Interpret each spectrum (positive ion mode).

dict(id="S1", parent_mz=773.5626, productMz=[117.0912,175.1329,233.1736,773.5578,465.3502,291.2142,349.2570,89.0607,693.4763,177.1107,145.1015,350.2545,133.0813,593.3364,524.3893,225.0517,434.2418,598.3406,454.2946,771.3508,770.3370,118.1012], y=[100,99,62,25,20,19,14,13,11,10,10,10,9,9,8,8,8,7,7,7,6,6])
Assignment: [M+H]+ of C39H80O14, probably CC(O)COC(C)COC(C)COC(C)COC(C)COC(C)COC(C)COC(C)COC(C)COC(C)COC(C)COC(C)COC(C)CO. Likely class: Organooxygen compounds. Observed at 5.8 min.
Candidates for C39H80O14 [M+H]+, with the chance of each: 71% CC(O)COC(C)COC(C)COC(C)COC(C)COC(C)COC(C)COC(C)COC(C)COC(C)COC(C)COC(C)COC(C)CO; 29% none of these
Fragment ions: 117.0912 = C6H13O2+; 145.1015 = C11H13+; 175.1329 = C9H19O3+; 177.1107 = C8H17O4+; 233.1736 = C12H25O4+; 291.2142 = C15H31O5+; 349.2570 = C18H37O6+; 693.4763 = C36H69O12+ loss of C3H12O2; 773.5578 = C39H81O14+ precursor

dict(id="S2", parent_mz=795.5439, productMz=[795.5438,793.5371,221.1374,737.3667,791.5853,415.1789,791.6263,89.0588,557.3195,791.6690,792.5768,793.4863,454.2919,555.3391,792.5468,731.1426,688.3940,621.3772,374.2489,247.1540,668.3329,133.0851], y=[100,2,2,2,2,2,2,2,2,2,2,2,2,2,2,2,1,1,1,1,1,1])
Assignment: Tentative composition C39H80NaO14+. This ion alone may not settle the call. Observed at 5.8 min.

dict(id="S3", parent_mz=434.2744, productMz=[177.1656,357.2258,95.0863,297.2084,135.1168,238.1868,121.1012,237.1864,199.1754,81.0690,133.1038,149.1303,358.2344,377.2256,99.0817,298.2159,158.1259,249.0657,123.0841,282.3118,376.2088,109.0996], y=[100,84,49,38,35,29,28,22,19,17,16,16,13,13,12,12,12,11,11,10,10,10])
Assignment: The ion is C21H40NO8+. A better scan would help confirm this. Observed at 5.7 min.
Fragment ions: 81.0690 = C6H9+; 95.0863 = C7H11+; 121.1012 = C9H13+; 135.1168 = C10H15+; 297.2084 = C20H27NO+•; 298.2159 = C20H28NO+ loss of CH12O7; 357.2258 = C19H33O6+ loss of C2H7NO2

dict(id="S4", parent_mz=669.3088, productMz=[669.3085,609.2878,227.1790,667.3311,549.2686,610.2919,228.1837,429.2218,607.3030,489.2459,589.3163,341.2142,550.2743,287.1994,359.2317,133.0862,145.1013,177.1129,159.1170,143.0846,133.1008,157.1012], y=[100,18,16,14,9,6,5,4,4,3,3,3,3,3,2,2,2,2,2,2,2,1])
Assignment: Tentative composition C31H50NaO14+. Observed at 5.7 min.
Fragment ions: 143.0846 = C11H11+; 145.1013 = C11H13+; 157.1012 = C12H13+; 159.1170 = C12H15+; 177.1129 = C8H17O4+; 227.1790 = C17H23+; 341.2142 = C15H33O8+; 429.2218 = C23H34NaO6+; 489.2459 = C25H38NaO8+ loss of C6H12O6; 609.2878 = C29H46NaO12+ loss of C2H4O2; 669.3085 = C31H50NaO14+ precursor

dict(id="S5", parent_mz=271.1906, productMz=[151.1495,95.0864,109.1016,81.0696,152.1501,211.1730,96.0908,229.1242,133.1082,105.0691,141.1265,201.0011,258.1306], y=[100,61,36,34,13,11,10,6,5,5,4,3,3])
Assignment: The ion is C15H27O4+. A better scan would help confirm this. Observed at 5.8 min.
Candidates for C15H26O4 [M+H]+, with the chance of each: 10% methyl 2-acetyloxy-1-hexylcyclopentane-1-carboxylate, CCCCCCC1(C(=O)OC)CCCC1OC(C)=O; 6% CC(=O)OCCC1C(C)(C)CCCC1(C)OC(C)=O; 4% COC(=O)CCC1(C)C(C(=O)OC)CCC(C)C1C; 80% none of these
Fragment ions: 81.0696 = C6H9+ loss of C9H18O4; 95.0864 = C7H11+ loss of C8H16O4; 105.0691 = C8H9+ loss of C7H18O4; 109.1016 = C8H13+ loss of C7H14O4; 141.1265 = C9H17O+ loss of C6H10O3

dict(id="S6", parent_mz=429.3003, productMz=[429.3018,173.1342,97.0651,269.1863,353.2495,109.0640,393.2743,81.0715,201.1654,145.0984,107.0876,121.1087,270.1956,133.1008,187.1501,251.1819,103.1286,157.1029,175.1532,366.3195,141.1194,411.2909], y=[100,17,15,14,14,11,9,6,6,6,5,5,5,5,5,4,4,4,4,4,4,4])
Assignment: The ion is C27H41O4+. Observed at 5.7 min.

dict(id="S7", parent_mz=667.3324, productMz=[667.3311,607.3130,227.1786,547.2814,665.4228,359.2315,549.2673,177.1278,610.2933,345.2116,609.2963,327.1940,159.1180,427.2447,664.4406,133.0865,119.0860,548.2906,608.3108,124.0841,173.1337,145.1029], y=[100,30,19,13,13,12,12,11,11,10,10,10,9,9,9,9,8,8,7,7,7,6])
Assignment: Tentative composition C32H52NaO13+. A better scan would help confirm this. Observed at 5.7 min.

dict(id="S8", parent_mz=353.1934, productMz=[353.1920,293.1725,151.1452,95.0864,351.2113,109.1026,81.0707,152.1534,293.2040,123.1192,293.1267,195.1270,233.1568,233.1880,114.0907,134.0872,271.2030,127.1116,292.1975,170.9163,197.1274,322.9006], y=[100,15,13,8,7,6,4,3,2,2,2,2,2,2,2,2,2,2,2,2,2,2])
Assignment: The ion is C17H30NaO6+. Observed at 5.8 min.

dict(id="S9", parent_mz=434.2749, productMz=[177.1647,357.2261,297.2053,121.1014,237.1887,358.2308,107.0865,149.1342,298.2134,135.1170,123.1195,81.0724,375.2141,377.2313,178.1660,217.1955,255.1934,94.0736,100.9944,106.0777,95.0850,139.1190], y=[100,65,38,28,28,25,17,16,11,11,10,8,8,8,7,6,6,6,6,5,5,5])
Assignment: The ion is C21H40NO8+. A better scan would help confirm this. Observed at 5.7 min.

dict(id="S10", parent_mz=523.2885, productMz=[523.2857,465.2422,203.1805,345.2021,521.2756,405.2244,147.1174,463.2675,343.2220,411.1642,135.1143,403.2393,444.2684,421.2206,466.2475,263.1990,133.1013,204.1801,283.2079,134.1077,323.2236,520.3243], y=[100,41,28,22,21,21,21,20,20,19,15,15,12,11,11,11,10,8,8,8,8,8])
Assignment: Tentative composition C28H43O9+. A better scan would help confirm this. Observed at 5.8 min.

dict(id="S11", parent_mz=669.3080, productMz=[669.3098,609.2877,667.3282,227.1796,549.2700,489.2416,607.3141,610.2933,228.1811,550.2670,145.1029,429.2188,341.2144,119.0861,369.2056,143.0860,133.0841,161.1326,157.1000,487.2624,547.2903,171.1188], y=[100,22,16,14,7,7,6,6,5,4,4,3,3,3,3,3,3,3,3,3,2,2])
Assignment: Tentative composition C31H50NaO14+. Observed at 5.7 min.
Fragment ions: 119.0861 = C9H11+; 143.0860 = C11H11+; 157.1000 = C12H13+; 161.1326 = C12H17+; 227.1796 = C17H23+; 341.2144 = C15H33O8+; 487.2624 = C26H40NaO7+ loss of C5H10O7; 547.2903 = C30H43O9+ loss of CH7NaO5; 549.2700 = C29H41O10+ loss of C2H9NaO4; 609.2877 = C29H46NaO12+ loss of C2H4O2; 669.3098 = C31H50NaO14+ precursor

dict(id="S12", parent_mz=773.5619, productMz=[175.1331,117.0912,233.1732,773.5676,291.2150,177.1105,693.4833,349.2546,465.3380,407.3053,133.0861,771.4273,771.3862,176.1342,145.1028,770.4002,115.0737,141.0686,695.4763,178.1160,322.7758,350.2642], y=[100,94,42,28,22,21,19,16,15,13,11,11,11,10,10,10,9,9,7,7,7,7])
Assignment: Tentative composition C39H81O14+. Observed at 5.8 min.
Candidates for C39H80O14 [M+H]+, with the chance of each: 32% CC(O)COC(C)COC(C)COC(C)COC(C)COC(C)COC(C)COC(C)COC(C)COC(C)COC(C)COC(C)COC(C)CO; 68% none of these
Fragment ions: 117.0912 = C6H13O2+; 141.0686 = C11H9+; 175.1331 = C9H19O3+; 233.1732 = C12H25O4+; 291.2150 = C15H31O5+; 773.5676 = C39H81O14+ precursor

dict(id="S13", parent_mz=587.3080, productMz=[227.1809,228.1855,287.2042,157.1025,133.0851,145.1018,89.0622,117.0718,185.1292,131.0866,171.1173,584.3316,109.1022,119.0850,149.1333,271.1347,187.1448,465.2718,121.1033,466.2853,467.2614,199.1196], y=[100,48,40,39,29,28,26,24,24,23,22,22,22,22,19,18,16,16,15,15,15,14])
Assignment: Tentative composition C29H47O12+. A better scan would help confirm this. Observed at 5.8 min.

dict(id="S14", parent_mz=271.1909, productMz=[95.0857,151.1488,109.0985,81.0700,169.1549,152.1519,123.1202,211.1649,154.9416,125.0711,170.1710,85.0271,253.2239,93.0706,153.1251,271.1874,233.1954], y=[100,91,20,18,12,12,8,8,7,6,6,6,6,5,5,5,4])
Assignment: The ion is C15H27O4+. A better scan would help confirm this. Observed at 5.7 min.
Candidates for C15H26O4 [M+H]+, with the chance of each: 10% methyl 2-acetyloxy-1-hexylcyclopentane-1-carboxylate, CCCCCCC1(C(=O)OC)CCCC1OC(C)=O; 6% CC(=O)OCCC1C(C)(C)CCCC1(C)OC(C)=O; 4% COC(=O)CCC1(C)C(C(=O)OC)CCC(C)C1C; 80% none of these
Fragment ions: 81.0700 = C6H9+ loss of C9H18O4; 93.0706 = C7H9+ loss of C8H18O4; 95.0857 = C7H11+ loss of C8H16O4; 151.1488 = C11H19+ loss of C4H8O4; 271.1874 = C15H27O4+ precursor

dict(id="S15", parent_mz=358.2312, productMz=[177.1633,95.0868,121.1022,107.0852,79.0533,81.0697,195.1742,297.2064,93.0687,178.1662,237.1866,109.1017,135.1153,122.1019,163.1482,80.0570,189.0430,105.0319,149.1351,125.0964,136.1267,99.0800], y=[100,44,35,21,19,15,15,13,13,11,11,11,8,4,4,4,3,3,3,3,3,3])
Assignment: By mass alone: 109.1017 C8H13+, 107.0852 C8H11+, 81.0697 C6H9+, 79.0533 C6H7+. Observed at 5.7 min.

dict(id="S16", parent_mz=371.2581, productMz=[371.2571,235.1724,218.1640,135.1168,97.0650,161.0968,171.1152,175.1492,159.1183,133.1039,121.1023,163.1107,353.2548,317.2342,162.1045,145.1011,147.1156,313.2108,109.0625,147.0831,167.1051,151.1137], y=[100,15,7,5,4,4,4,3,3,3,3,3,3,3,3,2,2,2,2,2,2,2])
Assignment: By mass alone: 145.1011 C11H13+, 135.1168 C10H15+, 97.0650 C6H9O+. Observed at 5.8 min.

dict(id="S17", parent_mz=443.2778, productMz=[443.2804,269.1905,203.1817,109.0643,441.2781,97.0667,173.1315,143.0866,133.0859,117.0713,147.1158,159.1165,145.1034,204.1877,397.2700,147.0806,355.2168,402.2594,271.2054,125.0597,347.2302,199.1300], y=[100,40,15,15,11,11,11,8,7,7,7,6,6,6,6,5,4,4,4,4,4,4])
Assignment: Tentative composition C27H39O5+. Observed at 5.8 min.
Candidates for C27H38O5 [M+H]+, with the chance of each: 15% CCOC(=O)C=CC(C)C1CCC2C3CC(OC=O)C4=CC(=O)CCC4(C)C3CCC12C; 5% COC(=O)C=CC(C)C1=CCC2C3CC=C4CC(O)CC(OC(C)=O)C4(C)C3CCC12C; 4% CC1COC2(OC3CC4C5CCC6CC7OC7CC6(C)C5CC(=O)C4(C)C3C2C)C(=O)C1; 3% CCOC(=O)C=CCC1CCC2C3CC(OC(C)=O)C4=CC(=O)CCC4(C)C3CCC12C; 73% none of these
Fragment ions: 109.0643 = C7H9O+; 125.0597 = C7H9O2+; 147.0806 = C10H11O+; 147.1158 = C11H15+; 159.1165 = C12H15+; 173.1315 = C13H17+; 269.1905 = C19H25O+ loss of C8H14O4; 271.2054 = C19H27O+ loss of C8H12O4

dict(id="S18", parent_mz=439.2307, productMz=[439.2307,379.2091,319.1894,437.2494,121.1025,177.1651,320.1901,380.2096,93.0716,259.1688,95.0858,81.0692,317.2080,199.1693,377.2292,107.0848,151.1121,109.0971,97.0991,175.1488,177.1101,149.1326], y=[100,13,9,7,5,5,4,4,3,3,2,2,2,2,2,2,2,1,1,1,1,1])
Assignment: The ion is C21H36NaO8+. A better scan would help confirm this. Observed at 5.7 min.
Fragment ions: 81.0692 = C6H9+; 95.0858 = C7H11+; 107.0848 = C8H11+; 149.1326 = C11H17+; 151.1121 = C10H15O+; 175.1488 = C13H19+; 199.1693 = C12H23O2+; 317.2080 = C18H30NaO3+ loss of C3H6O5; 377.2292 = C20H34NaO5+ loss of CH2O3; 379.2091 = C19H32NaO6+ loss of C2H4O2; 439.2307 = C21H36NaO8+ precursor

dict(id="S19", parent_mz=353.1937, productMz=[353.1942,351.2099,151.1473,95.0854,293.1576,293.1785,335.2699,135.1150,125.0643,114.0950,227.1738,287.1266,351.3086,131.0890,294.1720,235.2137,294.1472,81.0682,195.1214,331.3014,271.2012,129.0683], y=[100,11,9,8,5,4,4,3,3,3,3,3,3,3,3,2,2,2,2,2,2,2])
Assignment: The ion is C17H30NaO6+. A better scan would help confirm this. Observed at 5.7 min.

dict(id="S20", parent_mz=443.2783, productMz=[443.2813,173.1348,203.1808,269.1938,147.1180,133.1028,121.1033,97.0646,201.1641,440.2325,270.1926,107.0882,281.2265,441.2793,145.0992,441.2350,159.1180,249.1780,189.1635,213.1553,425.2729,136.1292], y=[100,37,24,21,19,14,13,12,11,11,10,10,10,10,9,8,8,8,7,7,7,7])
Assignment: Tentative composition C27H39O5+. Observed at 5.8 min.

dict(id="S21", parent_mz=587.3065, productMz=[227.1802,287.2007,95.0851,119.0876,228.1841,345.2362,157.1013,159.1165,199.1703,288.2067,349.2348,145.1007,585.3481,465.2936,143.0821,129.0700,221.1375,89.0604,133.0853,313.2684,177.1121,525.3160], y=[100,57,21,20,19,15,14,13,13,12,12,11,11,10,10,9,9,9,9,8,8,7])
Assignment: Tentative composition C29H47O12+. A better scan would help confirm this. Observed at 5.7 min.
Fragment ions: 89.0604 = C4H9O2+; 95.0851 = C7H11+; 129.0700 = C10H9+; 145.1007 = C11H13+; 157.1013 = C12H13+; 159.1165 = C12H15+; 177.1121 = C8H17O4+; 221.1375 = C10H21O5+; 227.1802 = C17H23+; 287.2007 = C19H27O2+; 349.2348 = C21H33O4+

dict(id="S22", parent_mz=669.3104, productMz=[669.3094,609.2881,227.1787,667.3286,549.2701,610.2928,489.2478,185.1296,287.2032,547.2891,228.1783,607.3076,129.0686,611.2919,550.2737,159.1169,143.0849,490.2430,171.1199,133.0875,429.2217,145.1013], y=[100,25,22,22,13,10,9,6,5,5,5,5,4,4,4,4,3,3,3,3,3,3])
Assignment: Tentative composition C31H50NaO14+. Observed at 5.7 min.
Fragment ions: 129.0686 = C10H9+; 143.0849 = C11H11+; 145.1013 = C11H13+; 159.1169 = C12H15+; 227.1787 = C17H23+; 429.2217 = C23H34NaO6+; 489.2478 = C25H38NaO8+ loss of C6H12O6; 490.2430 = C23H38O11+•; 549.2701 = C29H41O10+ loss of C2H9NaO4; 607.3076 = C30H48NaO11+ loss of CH2O3; 669.3094 = C31H50NaO14+ precursor

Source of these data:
Sample origin: Homo sapiens
Instrument: maXis
Study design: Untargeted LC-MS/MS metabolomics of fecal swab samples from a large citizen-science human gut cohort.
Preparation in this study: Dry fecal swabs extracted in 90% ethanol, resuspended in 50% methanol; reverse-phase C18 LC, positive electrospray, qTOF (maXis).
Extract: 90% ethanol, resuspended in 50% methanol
Clinical group: unhealthy (not otherwise specified)
Material: feces
Data set: AmericanGut3K dataset
Tags: Fecal
Accession: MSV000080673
